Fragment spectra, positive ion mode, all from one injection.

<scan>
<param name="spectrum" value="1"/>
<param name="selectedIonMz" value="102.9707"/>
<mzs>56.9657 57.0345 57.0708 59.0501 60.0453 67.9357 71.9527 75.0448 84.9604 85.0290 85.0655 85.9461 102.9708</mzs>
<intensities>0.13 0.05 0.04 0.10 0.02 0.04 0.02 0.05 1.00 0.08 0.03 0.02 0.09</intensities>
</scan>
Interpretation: Mass differences fit H2O to 84.9604, CH2O2 to 56.9657. Elutes at 151 s.

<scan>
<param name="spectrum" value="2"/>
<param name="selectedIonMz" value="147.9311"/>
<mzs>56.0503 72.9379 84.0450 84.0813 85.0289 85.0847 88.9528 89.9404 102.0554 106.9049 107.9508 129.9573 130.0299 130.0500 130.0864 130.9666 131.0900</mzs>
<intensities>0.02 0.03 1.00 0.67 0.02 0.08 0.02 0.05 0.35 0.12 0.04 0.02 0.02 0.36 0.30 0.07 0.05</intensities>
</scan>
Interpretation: Unknown. Elutes at 164 s.

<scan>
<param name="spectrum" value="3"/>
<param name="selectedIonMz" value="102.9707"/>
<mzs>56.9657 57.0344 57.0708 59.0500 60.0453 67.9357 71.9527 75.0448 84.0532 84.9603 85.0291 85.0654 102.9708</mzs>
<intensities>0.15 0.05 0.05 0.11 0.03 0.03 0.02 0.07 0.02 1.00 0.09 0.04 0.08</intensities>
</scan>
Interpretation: Mass differences fit H2O to 84.9603, CH2O2 to 56.9657. Elutes at 294 s.

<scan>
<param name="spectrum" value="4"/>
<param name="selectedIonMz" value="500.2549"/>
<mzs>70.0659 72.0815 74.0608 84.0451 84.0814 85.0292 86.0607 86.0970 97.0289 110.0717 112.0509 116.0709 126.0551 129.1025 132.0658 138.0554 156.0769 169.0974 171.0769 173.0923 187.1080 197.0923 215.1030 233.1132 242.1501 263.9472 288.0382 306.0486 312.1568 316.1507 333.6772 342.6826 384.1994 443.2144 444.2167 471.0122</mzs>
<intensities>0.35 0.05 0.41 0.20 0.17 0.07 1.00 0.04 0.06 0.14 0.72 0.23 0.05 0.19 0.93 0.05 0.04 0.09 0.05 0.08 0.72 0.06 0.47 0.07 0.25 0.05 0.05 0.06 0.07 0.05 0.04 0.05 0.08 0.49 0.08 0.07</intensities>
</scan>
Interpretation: Low-mass fragments fit 173.0923 C7H13N2O3+, 171.0769 C7H11N2O3+, 132.0658 C5H10NO3+, 116.0709 C5H10NO2+, 112.0509 C4H6N3O+, 110.0717 C5H8N3+, 97.0289 C5H5O2+, 86.0607 C4H8NO+, 85.0292 C4H5O2+, 84.0814 C5H10N+, 84.0451 C4H6NO+, 74.0608 C3H8NO+, 70.0659 C4H8N+. Commonly read as 84.0814 (lysine or pipecolate immonium), 84.0451 (glutamate or glutamine fragment), 70.0659 (proline immonium), though other structures fit. Ranked ion formulas (unconfirmed): C30H34N3O4+, score 0.22. Elutes at 408 s.

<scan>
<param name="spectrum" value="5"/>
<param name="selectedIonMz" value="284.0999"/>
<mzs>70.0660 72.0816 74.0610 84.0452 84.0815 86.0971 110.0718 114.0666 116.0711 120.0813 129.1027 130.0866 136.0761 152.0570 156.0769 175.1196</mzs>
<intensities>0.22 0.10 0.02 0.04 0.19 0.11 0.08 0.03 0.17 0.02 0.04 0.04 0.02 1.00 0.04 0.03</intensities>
<assignment>"C4H8N+" "C4H10N+" "" "C4H6NO+" "C5H10N+" "" "C5H8N3+" "" "C5H10NO2+" "" "" "C6H12NO2+" "" "C5H6N5O+" "C6H10N3O2+" ""</assignment>
</scan>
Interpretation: Tentatively Guanosine, Nc1nc2c(ncn2C2OC(CO)C(O)C2O)c(=O)[nH]1 (C10H13N5O5, [M+H]+). Likely class: Purine nucleosides. Elutes at 443 s.
Structure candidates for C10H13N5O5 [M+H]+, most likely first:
- Guanosine, Nc1nc2c(ncn2C2OC(CO)C(O)C2O)c(=O)[nH]1, p=0.64
- none of these, p=0.36

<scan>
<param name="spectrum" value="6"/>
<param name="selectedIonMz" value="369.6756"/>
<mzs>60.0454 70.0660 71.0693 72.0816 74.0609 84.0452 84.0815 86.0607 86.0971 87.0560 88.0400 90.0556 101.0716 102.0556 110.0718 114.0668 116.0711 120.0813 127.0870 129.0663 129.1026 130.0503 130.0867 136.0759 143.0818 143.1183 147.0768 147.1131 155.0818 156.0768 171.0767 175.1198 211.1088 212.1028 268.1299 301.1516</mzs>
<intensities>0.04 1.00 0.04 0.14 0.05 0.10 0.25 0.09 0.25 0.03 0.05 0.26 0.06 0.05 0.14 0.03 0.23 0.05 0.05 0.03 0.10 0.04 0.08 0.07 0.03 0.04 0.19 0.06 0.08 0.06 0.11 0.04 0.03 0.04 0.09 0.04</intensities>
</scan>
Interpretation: Low-mass fragments fit 156.0768 C6H10N3O2+, 147.1131 C6H15N2O2+, 147.0768 C5H11N2O3+, 116.0711 C5H10NO2+, 102.0556 C4H8NO2+, 101.0716 C4H9N2O+, 90.0556 C3H8NO2+, 86.0971 C5H12N+, 86.0607 C4H8NO+, 84.0815 C5H10N+, 84.0452 C4H6NO+, 74.0609 C3H8NO+, 72.0816 C4H10N+, 70.0660 C4H8N+. Commonly read as 86.0971 (leucine or isoleucine immonium), 84.0815 (lysine or pipecolate immonium), 70.0660 (proline immonium), though other structures fit. Elutes at 454 s.

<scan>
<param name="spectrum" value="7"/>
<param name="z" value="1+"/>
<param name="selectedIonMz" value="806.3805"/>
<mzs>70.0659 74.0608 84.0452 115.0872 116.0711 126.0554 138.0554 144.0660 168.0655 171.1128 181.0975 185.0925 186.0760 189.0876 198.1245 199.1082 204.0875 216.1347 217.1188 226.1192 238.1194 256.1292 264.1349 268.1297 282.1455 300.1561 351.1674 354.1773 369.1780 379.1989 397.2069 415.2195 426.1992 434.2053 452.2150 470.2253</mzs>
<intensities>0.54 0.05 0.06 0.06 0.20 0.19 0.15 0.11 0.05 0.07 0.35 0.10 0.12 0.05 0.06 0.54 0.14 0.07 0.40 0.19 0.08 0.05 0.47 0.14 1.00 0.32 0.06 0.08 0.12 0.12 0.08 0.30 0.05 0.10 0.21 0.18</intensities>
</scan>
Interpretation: Low-mass fragments fit 144.0660 C6H10NO3+, 116.0711 C5H10NO2+, 115.0872 C5H11N2O+, 84.0452 C4H6NO+, 74.0608 C3H8NO+, 70.0659 C4H8N+. Commonly read as 70.0659 (proline immonium), though other structures fit. Elutes at 455 s.

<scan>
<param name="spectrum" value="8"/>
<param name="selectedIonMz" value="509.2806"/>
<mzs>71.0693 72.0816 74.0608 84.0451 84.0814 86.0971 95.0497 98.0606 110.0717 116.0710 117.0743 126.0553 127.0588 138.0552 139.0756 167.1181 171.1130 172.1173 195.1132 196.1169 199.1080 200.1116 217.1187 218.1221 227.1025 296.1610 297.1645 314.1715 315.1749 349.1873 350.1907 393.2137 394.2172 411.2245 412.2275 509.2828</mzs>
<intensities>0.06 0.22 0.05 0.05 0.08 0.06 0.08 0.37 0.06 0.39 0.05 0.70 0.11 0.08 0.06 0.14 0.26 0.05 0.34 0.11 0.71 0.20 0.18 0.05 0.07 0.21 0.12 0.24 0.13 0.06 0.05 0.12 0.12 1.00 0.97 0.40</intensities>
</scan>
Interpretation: Likely formula C24H37N5O7 ([M+H]+, ion C24H38N5O7+). Likely class: Polypeptides. What was isolated is the M+1 isotope of that ion. Elutes at 477 s.

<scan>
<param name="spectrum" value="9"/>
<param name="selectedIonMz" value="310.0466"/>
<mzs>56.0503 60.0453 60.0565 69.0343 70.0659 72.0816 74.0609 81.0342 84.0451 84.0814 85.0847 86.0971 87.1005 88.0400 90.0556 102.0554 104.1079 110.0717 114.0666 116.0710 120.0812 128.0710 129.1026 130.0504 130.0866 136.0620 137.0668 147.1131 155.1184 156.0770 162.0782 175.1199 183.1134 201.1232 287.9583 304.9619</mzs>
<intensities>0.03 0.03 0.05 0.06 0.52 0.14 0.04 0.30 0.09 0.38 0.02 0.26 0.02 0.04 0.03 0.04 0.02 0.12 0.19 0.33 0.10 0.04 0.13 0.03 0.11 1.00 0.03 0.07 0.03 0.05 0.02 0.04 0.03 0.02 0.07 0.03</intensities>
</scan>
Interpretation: Low-mass fragments fit 156.0770 C6H10N3O2+, 120.0812 C8H10N+, 114.0666 C4H8N3O+, 86.0971 C5H12N+, 84.0814 C5H10N+, 84.0451 C4H6NO+, 81.0342 C5H5O+, 72.0816 C4H10N+, 70.0659 C4H8N+, 69.0343 C4H5O+. Commonly read as 86.0971 (leucine or isoleucine immonium), 84.0814 (lysine or pipecolate immonium), 70.0659 (proline immonium), though other structures fit. Ranked ion formulas (unconfirmed): C7H14N5O5P2+, score 0.10. Elutes at 478 s.

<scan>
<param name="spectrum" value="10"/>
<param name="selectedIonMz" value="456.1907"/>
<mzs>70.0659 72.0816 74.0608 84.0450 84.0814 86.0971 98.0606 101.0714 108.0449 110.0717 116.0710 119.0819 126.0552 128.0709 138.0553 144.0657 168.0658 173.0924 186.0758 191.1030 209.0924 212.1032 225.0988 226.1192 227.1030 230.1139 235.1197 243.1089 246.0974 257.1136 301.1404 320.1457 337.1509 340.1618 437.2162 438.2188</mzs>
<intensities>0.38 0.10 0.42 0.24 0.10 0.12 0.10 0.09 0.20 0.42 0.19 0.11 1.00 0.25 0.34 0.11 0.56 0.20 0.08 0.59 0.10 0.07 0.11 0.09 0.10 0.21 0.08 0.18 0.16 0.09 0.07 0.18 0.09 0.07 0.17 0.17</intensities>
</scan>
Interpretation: Low-mass fragments fit 173.0924 C7H13N2O3+, 144.0657 C6H10NO3+, 119.0819 C4H11N2O2+, 116.0710 C5H10NO2+, 110.0717 C5H8N3+, 108.0449 C6H6NO+, 101.0714 C4H9N2O+, 98.0606 C5H8NO+, 86.0971 C5H12N+, 84.0814 C5H10N+, 84.0450 C4H6NO+, 74.0608 C3H8NO+, 72.0816 C4H10N+, 70.0659 C4H8N+. Commonly read as 110.0717 (histidine immonium), 84.0450 (glutamate or glutamine fragment), 70.0659 (proline immonium), though other structures fit. Elutes at 500 s.

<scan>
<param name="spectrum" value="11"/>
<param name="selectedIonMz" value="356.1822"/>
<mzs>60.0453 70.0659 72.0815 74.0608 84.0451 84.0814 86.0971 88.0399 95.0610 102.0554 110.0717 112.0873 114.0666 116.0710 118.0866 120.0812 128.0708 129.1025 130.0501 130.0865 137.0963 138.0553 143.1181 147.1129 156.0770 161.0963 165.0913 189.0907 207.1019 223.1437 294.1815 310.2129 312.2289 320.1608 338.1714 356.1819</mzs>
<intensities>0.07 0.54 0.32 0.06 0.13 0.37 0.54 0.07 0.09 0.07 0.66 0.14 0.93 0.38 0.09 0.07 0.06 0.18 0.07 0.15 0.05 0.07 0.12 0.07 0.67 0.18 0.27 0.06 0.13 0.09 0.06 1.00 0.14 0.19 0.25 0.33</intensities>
<assignment>"C2H6NO+" "C4H8N+" "C4H10N+" "C3H8NO+" "C4H6NO+" "C5H10N+" "C5H12N+" "C3H6NO2+" "C5H7N2+" "C4H8NO2+" "C5H8N3+" "C5H10N3+" "C4H8N3O+" "C5H10NO2+" "C5H12NO2+" "C8H10N+" "C6H10NO2+" "C6H13N2O+" "C5H8NO3+" "C6H12NO2+" "C9H13O+" "C7H8NO2+" "C7H15N2O+" "C6H15N2O2+" "C6H10N3O2+" "C11H13O+" "C10H13O2+" "" "C12H15O3+" "" "C15H24N3O3+ (CH2O3 lost)" "" "" "C16H22N3O4+ (2 H2O lost)" "C16H24N3O5+ (H2O lost)" "C16H26N3O6+ precursor"</assignment>
</scan>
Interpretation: Likely formula C16H25N3O6 ([M+H]+, ion C16H26N3O6+). Elutes at 506 s.

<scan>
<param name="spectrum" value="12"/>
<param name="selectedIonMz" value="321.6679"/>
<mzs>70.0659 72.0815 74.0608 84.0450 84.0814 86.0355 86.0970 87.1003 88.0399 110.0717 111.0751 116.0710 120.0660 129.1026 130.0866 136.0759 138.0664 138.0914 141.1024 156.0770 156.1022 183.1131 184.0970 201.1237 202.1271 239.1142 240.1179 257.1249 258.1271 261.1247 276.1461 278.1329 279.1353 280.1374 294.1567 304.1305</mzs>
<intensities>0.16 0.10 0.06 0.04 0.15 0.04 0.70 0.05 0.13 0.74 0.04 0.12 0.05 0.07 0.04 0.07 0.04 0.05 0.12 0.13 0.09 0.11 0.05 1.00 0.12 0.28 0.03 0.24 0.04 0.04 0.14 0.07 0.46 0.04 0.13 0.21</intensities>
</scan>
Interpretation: Low-mass fragments fit 116.0710 C5H10NO2+, 110.0717 C5H8N3+, 88.0399 C3H6NO2+, 86.0970 C5H12N+, 84.0814 C5H10N+, 74.0608 C3H8NO+, 72.0815 C4H10N+, 70.0659 C4H8N+. Commonly read as 110.0717 (histidine immonium), 86.0970 (leucine or isoleucine immonium), 84.0814 (lysine or pipecolate immonium), though other structures fit. Elutes at 509 s.

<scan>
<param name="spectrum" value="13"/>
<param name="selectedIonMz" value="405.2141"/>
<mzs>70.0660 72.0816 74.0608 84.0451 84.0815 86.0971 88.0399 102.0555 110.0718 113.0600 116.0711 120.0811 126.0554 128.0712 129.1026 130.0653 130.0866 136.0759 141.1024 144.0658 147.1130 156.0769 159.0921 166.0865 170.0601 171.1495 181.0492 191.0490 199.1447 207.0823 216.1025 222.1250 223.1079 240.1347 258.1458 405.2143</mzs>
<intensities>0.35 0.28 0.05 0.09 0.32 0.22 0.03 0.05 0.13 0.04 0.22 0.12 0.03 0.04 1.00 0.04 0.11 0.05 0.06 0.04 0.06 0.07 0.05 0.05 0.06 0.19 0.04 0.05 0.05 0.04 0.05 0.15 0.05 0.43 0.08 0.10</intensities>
<assignment>"C4H8N+" "C4H10N+" "C3H8NO+" "C4H6NO+" "C5H10N+" "C5H12N+" "" "C4H8NO2+" "C5H8N3+" "C6H9O2+" "C5H10NO2+" "C8H10N+" "" "" "C6H13N2O+" "C9H8N+" "C6H12NO2+" "C8H10NO+" "C7H13N2O+" "" "C6H15N2O2+" "C6H10N3O2+" "C10H11N2+" "C9H12NO2+" "C11H8NO+" "C9H19N2O+" "" "" "C10H19N2O2+" "" "C13H14NO2+" "C11H16N3O2+" "C11H15N2O3+" "C11H18N3O3+" "C11H20N3O4+" "C20H29N4O5+ precursor"</assignment>
</scan>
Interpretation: Tentatively Glu-Lys-Phe, NCCCCC(NC(=O)C(N)CCC(=O)O)C(=O)NC(Cc1ccccc1)C(=O)O or a related isomer (C20H30N4O6, [M+H-H2O]+). Elutes at 525 s.

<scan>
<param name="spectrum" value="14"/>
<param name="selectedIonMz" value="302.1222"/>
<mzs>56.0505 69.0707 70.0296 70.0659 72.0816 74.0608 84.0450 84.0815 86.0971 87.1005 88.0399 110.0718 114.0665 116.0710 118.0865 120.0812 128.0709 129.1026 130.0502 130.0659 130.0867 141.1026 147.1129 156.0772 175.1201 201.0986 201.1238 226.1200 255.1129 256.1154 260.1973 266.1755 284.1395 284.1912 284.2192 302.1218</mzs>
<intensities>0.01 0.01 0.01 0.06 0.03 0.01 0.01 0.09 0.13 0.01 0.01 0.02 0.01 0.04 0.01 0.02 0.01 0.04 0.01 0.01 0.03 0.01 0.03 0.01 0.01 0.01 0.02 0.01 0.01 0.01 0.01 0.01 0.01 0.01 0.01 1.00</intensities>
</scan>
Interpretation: Low-mass fragments fit 156.0772 C6H10N3O2+, 147.1129 C6H15N2O2+, 120.0812 C8H10N+, 116.0710 C5H10NO2+, 114.0665 C4H8N3O+, 88.0399 C3H6NO2+, 86.0971 C5H12N+, 84.0815 C5H10N+, 84.0450 C4H6NO+, 74.0608 C3H8NO+, 72.0816 C4H10N+, 70.0659 C4H8N+, 69.0707 C5H9+, 56.0505 C3H6N+. Commonly read as 120.0812 (phenylalanine immonium), 86.0971 (leucine or isoleucine immonium), 84.0815 (lysine or pipecolate immonium), though other structures fit. Elutes at 536 s.

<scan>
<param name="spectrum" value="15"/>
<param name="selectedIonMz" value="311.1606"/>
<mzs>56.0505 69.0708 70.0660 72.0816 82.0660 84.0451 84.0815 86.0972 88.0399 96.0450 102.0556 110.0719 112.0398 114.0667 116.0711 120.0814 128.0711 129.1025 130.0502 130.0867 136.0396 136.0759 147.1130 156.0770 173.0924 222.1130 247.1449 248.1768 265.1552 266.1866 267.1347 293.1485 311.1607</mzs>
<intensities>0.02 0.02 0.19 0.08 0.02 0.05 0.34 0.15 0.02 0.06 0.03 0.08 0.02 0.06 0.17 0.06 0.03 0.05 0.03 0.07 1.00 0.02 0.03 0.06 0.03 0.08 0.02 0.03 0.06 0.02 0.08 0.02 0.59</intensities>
<assignment>"" "" "C4H8N+" "C4H10N+" "" "C4H6NO+" "C5H10N+" "C5H12N+" "" "C5H6NO+" "" "" "" "" "C5H10NO2+" "C8H10N+" "" "C6H13N2O+" "" "C6H12NO2+" "C7H6NO2+" "" "" "" "" "C12H16NO3+ (C3H7NO2 lost)" "" "" "C14H21N2O3+ (CH2O2 lost)" "" "C13H19N2O4+ (C2H4O lost)" "" "C15H23N2O5+ precursor"</assignment>
</scan>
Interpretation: Ion formula probably C15H23N2O5+. This spectrum alone may not be enough to confirm it. Elutes at 541 s.

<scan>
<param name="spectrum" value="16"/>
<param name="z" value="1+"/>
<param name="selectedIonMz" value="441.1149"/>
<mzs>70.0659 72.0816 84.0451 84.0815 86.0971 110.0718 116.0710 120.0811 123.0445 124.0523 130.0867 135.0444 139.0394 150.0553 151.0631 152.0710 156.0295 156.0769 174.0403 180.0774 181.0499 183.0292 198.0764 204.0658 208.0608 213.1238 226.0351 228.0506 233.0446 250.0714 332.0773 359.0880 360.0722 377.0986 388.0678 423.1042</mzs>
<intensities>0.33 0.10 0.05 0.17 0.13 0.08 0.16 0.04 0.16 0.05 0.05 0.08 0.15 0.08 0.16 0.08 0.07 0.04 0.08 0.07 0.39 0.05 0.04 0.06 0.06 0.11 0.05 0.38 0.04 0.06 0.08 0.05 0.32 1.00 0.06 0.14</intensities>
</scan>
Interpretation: Mass differences fit H2O to 423.1042, CH2O2 + H2O to 377.0986. Ranked ion formulas (unconfirmed): C18H21N2O11+, score 0.78; C19H25N2O6S2+, score 0.08. If right, neutral C18H20N2O11, [M+H]+. If C18H21N2O11+: assigned ions: 423.1042 C18H19N2O10+, 388.0678 C18H14NO9+, 377.0986 C17H17N2O8+, 360.0722 C17H14NO8+, 359.0880 C17H15N2O7+, 332.0773 C16H14NO7+, 250.0714 C12H12NO5+, 233.0446 C12H9O5+, 228.0506 C9H10NO6+, 226.0351 C9H8NO6+, 213.1238 C10H17N2O3+, 208.0608 C10H10NO4+, 204.0658 C11H10NO3+, 183.0292 C8H7O5+, 181.0499 C9H9O4+, 174.0403 C6H8NO5+, 156.0295 C6H6NO4+, 152.0710 C8H10NO2+, 150.0553 C8H8NO2+, 139.0394 C7H7O3+, 135.0444 C8H7O2+, 130.0867 C6H12NO2+, 123.0445 C7H7O2+, 120.0811 C8H10N+, 116.0710 C5H10NO2+, 86.0971 C5H12N+, 84.0815 C5H10N+, 84.0451 C4H6NO+, 72.0816 C4H10N+, 70.0659 C4H8N+. Elutes at 543 s.

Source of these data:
Source given for the study: C57BL/6
Instrument: Q-Exactive
Study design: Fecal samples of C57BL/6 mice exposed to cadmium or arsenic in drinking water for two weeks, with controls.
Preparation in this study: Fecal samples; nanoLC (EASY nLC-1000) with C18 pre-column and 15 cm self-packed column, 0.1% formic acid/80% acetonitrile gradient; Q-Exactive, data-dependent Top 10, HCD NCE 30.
Method: nanoLC Q-Exactive positive DDA
Project: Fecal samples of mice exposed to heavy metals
